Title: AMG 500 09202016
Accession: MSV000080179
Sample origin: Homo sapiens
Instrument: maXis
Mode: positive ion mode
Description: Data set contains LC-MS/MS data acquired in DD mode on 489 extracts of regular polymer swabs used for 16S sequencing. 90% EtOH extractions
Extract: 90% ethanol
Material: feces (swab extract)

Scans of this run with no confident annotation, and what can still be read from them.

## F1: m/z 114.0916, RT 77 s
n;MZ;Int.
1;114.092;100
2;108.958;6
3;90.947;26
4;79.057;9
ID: Ion formula probably C6H12NO+. The call may need more than this one scan.

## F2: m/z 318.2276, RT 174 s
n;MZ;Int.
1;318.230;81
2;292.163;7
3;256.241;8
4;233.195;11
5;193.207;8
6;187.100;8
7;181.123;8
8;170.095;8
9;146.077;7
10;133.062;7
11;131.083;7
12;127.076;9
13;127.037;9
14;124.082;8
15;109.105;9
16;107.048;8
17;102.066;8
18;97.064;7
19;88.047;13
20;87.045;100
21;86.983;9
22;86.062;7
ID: Fragments with one fitting formula: 127.076 C7H11O2+, 87.045 C4H7O2+. Ranked ion formulas (unconfirmed): C16H32NO5+, score 0.19. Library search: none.

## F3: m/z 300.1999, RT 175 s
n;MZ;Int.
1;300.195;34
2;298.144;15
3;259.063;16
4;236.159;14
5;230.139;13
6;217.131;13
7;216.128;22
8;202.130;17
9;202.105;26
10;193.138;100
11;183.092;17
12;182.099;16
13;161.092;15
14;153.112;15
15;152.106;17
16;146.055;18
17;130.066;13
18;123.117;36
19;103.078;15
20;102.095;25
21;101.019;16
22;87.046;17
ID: Fragments with one fitting formula: 161.092 C6H13N2O3+, 123.117 C9H15+. Formula: undetermined. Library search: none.

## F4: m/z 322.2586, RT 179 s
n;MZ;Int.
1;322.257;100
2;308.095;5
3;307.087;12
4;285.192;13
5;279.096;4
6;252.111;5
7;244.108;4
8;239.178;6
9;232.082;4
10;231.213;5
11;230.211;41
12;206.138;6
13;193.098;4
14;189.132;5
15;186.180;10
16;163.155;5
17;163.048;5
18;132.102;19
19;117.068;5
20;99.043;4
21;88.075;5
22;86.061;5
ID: Fragments with one fitting formula: 163.155 C6H19N4O+, 88.075 C4H10NO+. Formula: undetermined. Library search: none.

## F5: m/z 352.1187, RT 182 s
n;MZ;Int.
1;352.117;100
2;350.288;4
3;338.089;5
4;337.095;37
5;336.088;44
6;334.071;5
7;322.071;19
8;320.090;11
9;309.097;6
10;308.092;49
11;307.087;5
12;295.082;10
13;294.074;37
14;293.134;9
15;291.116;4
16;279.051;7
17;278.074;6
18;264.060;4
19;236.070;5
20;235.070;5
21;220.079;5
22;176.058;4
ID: Likely formula C20H17NO5 ([M+H]+, ion C20H18NO5+).
Annotated peaks: m/z 352.117 C20H18NO5+ (precursor) | m/z 337.095 C19H15NO5+• | m/z 336.088 C19H14NO5+ loss of CH4 | m/z 322.071 C18H12NO5+ loss of C2H6 | m/z 320.090 C19H14NO4+ loss of CH4O | m/z 308.092 C18H14NO4+ loss of C2H4O | m/z 294.074 C17H12NO4+ loss of C3H6O | m/z 236.070 C15H10NO2+
Ranked candidates: COc1ccc2c([O-])c3[n+](cc2c1OC)CCc1cc2c(cc1-3)OCO2 as [M+H]+ (30%) | Berberastine, COc1ccc2cc3[n+](cc2c1OC)CC(O)c1cc2c(cc1-3)OCO2 as [M]+ (8%) | other (62%)

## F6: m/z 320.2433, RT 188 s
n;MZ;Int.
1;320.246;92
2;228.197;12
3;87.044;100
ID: Ion formula probably C16H34NO5+. This ion alone may not settle the call.
Annotated peaks: m/z 320.246 C16H34NO5+ (precursor) | m/z 228.197 C13H26NO2+ loss of C3H8O3 | m/z 87.044 C4H7O2+

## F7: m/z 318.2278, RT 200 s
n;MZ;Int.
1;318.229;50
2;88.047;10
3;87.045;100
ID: Fragments with one fitting formula: 87.045 C4H7O2+. Ranked ion formulas (unconfirmed): C16H32NO5+, score 0.25. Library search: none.

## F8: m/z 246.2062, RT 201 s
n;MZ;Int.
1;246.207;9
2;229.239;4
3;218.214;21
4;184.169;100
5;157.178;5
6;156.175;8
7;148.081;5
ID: Likely formula C13H27NO3 ([M+H]+, ion C13H28NO3+). This scan alone may not settle the call.
Annotated peaks: m/z 246.207 C13H28NO3+ (precursor) | m/z 184.169 C11H22NO+ loss of C2H6O2 | m/z 156.175 C10H22N+ loss of C3H6O3
Ranked candidates for C13H27NO3 [M+H]+: CCCCCCCCN(C=O)CCOCCO (in silico) (14%) | other (86%)

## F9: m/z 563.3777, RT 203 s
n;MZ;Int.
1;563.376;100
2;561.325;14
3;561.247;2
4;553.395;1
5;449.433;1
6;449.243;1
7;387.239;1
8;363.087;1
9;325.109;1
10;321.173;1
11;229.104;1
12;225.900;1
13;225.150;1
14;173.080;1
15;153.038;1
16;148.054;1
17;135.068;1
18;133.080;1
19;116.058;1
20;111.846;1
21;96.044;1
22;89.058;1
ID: Composition C27H56NaO10+; not identified further. This ion alone may not settle the call.

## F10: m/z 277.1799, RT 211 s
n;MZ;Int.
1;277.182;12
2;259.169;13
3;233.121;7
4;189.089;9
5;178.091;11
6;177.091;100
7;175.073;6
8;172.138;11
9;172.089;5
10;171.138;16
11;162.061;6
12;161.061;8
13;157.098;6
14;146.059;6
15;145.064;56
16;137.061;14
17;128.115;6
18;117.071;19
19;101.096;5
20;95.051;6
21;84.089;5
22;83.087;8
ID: [M+H-H2O]+ of C17H26O4, probably 6-Gingerol, CCCCCC(O)CC(=O)CCc1ccc(O)c(OC)c1.
Annotated peaks: m/z 277.182 C17H25O3+ (precursor) | m/z 259.169 C17H23O2+ loss of H2O | m/z 177.091 C11H13O2+ | m/z 171.138 C10H19O2+ | m/z 161.061 C10H9O2+ | m/z 145.064 C10H9O+ | m/z 101.096 C6H13O+ | m/z 83.087 C6H11+
Ranked candidates for C17H26O4 [M+H-H2O]+: 6-Gingerol, CCCCCC(O)CC(=O)CCc1ccc(O)c(OC)c1 (70%) | other (30%)

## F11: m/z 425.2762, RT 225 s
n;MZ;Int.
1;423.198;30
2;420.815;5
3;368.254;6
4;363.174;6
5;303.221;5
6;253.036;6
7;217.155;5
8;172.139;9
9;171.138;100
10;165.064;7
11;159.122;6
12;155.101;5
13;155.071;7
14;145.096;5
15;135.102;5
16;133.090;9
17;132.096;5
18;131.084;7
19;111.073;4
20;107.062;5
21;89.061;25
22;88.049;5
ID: Fragments with one fitting formula: 155.071 C8H11O3+, 145.096 C6H13N2O2+, 135.102 C6H15O3+, 89.061 C4H9O2+. Formula: undetermined. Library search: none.

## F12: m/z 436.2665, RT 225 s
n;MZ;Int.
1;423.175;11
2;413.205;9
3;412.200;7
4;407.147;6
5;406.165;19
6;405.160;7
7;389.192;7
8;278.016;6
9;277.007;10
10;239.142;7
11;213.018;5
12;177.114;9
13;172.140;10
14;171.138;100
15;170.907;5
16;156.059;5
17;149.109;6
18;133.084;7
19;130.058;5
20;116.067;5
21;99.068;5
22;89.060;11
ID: Fragments with one fitting formula: 89.060 C4H9O2+. Formula: undetermined. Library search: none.

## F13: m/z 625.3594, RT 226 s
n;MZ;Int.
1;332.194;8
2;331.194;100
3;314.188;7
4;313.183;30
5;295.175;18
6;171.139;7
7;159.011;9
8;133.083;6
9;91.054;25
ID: Ion formula probably C34H57O6S2+.
Annotated peaks: m/z 331.194 C17H31O4S+ | m/z 313.183 C17H29O3S+ | m/z 171.139 C10H19O2+ | m/z 159.011 C6H7O3S+ | m/z 91.054 C7H7+
Ranked candidates for C17H28O3S [2M+H]+: 4-undecylbenzenesulfonic acid, CCCCCCCCCCCc1ccc(S(=O)(=O)O)cc1 (30%) | other (70%)

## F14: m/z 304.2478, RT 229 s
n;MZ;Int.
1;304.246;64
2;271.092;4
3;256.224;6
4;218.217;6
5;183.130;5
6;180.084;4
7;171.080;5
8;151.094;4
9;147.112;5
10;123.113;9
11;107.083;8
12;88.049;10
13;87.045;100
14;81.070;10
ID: Fragments with one fitting formula: 87.045 C4H7O2+, 81.070 C6H9+. Formula: undetermined. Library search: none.

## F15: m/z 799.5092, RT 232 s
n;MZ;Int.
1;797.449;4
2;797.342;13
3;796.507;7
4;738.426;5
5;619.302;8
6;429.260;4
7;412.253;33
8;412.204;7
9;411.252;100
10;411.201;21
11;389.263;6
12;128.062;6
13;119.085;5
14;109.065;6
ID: Ion formula probably C48H72NaO8+.
Annotated peaks: m/z 119.085 C9H11+ | m/z 109.065 C7H9O+

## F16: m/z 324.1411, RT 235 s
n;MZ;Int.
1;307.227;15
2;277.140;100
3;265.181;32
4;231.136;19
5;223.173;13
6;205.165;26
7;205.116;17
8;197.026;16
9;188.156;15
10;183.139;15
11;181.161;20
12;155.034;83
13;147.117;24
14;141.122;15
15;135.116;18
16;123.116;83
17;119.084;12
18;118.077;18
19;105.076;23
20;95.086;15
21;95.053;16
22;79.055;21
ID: Ion formula probably C14H23NNaO6+. The call may need more than this one scan.

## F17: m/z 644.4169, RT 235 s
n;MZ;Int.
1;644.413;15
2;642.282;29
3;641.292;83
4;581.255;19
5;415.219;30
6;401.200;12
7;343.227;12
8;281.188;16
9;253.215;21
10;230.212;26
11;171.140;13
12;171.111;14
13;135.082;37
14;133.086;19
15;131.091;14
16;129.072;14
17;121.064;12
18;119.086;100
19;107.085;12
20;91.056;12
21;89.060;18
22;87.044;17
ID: Fragments with one fitting formula: 119.086 C9H11+, 107.085 C8H11+, 89.060 C4H9O2+, 87.044 C4H7O2+. Formula: undetermined. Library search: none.

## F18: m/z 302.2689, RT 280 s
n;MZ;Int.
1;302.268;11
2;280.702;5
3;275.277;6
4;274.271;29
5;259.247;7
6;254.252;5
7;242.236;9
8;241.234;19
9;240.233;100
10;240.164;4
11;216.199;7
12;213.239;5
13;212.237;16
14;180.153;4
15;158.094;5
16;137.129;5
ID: Ion formula probably C17H36NO3+. This scan alone may not settle the call.
Annotated peaks: m/z 302.268 C17H36NO3+ (precursor) | m/z 240.233 C15H30NO+ loss of C2H6O2 | m/z 212.237 C14H30N+ loss of C3H6O3
Ranked candidates for C17H35NO3 [M+H]+: N-[3-(2-hydroxyethoxy)propyl]dodecanamide, CCCCCCCCCCCC(=O)NCCCOCCO (11%) | other (89%)

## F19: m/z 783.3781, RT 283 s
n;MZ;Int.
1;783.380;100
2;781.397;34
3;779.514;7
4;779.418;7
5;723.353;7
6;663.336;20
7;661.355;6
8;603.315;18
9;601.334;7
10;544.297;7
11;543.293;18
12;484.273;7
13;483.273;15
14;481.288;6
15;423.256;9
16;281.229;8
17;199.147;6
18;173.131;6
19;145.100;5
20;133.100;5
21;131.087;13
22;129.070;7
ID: Losses from the precursor: C6H12O6 to 603.315. Fragments with one fitting formula: 129.070 C10H9+. Formula: undetermined. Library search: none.

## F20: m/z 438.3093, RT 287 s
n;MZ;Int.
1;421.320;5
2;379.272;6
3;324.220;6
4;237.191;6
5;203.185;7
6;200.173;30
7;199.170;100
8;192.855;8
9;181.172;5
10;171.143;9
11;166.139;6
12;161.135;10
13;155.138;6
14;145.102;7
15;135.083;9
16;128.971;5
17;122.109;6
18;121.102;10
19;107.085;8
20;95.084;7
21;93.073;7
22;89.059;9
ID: Fragments with one fitting formula: 145.102 C11H13+, 121.102 C9H13+, 107.085 C8H11+, 89.059 C4H9O2+. Formula: undetermined. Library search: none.

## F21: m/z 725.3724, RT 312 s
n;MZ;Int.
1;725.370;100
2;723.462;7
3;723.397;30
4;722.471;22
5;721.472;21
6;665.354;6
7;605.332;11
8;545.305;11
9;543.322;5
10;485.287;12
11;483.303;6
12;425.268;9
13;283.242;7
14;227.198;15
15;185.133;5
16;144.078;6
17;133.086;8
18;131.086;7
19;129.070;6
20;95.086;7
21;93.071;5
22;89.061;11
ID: Losses from the precursor: C2H4O2 to 665.354. Fragments with one fitting formula: 133.086 C6H13O3+, 131.086 C10H11+, 129.070 C10H9+, 95.086 C7H11+. Formula: undetermined. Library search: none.

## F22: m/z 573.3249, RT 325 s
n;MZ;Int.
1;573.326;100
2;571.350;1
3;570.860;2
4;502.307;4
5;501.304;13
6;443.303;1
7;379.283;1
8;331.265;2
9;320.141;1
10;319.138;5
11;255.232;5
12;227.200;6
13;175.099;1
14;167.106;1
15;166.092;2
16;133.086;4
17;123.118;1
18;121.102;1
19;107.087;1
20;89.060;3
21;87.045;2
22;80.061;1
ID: Fragments with one fitting formula: 121.102 C9H13+, 107.087 C8H11+, 89.060 C4H9O2+, 87.045 C4H7O2+. Formula: undetermined. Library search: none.
